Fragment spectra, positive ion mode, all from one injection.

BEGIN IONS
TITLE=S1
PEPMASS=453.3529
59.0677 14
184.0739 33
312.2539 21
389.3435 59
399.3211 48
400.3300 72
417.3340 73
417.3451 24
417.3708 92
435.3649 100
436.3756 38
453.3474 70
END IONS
Mass differences fit 2 H2O to 417.3340, 3 H2O to 399.3211. Formula: undetermined. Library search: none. Elutes at 72 s.

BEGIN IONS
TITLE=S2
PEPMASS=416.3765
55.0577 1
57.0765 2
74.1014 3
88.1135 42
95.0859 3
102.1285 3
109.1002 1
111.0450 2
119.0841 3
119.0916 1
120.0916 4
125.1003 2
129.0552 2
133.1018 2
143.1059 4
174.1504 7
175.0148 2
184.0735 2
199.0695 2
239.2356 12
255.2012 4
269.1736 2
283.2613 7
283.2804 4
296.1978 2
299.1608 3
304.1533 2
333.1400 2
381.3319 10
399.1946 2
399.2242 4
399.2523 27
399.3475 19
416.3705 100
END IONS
By mass alone: 129.0552 C6H9O3+, 102.1285 C6H16N+, 95.0859 C7H11+. Formula: undetermined. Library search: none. Elutes at 212 s.

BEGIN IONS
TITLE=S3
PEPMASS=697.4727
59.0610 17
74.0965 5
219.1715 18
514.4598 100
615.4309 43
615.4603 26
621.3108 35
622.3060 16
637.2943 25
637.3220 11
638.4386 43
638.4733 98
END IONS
By mass alone: 74.0965 C4H12N+, 59.0610 C2H7N2+. Formula: undetermined. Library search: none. Elutes at 293 s.

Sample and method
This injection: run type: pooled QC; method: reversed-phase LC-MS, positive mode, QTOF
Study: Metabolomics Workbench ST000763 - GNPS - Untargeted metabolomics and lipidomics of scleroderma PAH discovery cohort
